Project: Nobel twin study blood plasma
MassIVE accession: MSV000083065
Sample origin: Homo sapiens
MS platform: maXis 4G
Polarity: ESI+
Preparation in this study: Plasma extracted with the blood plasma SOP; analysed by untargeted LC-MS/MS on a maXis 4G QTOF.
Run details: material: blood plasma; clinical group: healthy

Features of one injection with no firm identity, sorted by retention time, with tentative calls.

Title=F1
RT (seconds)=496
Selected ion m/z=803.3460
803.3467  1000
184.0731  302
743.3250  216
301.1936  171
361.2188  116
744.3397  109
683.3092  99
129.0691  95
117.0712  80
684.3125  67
Losses from the precursor: C2H4O2 to 743.3250. No formula scored well. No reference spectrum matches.

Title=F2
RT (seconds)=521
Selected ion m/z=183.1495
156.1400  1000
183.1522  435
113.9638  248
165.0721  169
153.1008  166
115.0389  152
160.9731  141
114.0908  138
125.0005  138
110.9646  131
Composition C10H19N2O+; not identified further. A better scan would help confirm this. Some main peaks are unassigned, so the spectrum may be mixed.

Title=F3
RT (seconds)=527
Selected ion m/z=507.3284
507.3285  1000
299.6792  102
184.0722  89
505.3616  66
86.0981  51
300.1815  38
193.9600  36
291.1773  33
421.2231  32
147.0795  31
No formula scored well. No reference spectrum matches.

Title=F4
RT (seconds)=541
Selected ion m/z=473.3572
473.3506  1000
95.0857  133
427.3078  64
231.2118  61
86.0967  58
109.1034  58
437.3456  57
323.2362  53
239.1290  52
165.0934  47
Low-mass fragments fit 95.0857 C7H11+, 86.0967 C5H12N+. No formula scored well. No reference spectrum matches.

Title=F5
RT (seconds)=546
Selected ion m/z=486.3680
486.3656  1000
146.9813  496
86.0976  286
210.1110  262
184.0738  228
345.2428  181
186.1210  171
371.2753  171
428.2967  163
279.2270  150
Tentative composition C25H54NNaO4P+. Another ion of the same compound would help confirm this.

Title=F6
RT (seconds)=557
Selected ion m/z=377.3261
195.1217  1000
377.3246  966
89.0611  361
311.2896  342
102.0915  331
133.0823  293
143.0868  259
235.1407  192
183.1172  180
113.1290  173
Tentative composition C21H45O5+.

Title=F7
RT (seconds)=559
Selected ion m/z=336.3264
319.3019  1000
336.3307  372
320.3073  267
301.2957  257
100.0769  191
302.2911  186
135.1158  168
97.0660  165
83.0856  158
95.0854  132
Tentative composition C22H42NO+. This spectrum alone may not be enough to confirm it.

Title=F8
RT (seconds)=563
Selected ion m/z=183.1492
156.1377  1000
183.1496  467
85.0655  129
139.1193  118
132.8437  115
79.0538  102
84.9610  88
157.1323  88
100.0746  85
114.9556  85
Tentative composition C10H19N2O+. Confidence 0.61.
Fragment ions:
  79.0538 C6H7+ (loss of C4H12N2O)
  85.0655 C5H9O+ (loss of C5H10N2)
  156.1377 C9H18NO+ (loss of HCN)
  183.1496 C10H19N2O+ (precursor)

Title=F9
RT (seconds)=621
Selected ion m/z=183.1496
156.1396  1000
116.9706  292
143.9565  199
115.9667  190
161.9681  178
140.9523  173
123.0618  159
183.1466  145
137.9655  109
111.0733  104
Losses from the precursor: HCN to 156.1396. No formula scored well. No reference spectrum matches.

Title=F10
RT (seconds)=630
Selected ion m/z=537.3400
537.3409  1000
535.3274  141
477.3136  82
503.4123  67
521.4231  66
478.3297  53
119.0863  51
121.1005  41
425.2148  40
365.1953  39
No formula scored well. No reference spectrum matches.

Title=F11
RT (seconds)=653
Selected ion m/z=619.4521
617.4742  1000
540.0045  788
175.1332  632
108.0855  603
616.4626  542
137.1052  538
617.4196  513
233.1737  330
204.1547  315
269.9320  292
No formula scored well. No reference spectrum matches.

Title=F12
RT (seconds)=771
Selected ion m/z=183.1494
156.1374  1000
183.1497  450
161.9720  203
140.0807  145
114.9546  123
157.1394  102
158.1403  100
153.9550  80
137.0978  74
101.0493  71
Losses from the precursor: HCN to 156.1374. No formula scored well. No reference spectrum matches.

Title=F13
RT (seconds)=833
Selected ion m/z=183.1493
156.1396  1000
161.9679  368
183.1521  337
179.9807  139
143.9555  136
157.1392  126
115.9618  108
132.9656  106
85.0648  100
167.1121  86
Tentative composition C10H19N2O+. This spectrum alone may not be enough to confirm it.

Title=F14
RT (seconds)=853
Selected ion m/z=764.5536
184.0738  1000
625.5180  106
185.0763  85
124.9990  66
Tentative composition C42H80NNaO7P+. Another ion of the same compound would help confirm this. Confidence 0.55.

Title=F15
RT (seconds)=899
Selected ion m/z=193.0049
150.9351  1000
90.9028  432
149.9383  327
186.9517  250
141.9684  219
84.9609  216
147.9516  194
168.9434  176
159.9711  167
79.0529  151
Likely inorganic or metal-containing ion. Confidence 0.65.

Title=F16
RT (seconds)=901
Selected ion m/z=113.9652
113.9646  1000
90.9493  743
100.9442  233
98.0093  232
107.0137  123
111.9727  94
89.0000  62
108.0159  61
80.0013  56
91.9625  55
Likely inorganic or metal-containing ion. Confidence 0.65.

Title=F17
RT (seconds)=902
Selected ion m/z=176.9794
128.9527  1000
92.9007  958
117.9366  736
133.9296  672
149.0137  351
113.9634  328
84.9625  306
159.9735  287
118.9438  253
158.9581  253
Likely inorganic or metal-containing ion. Confidence 0.65.
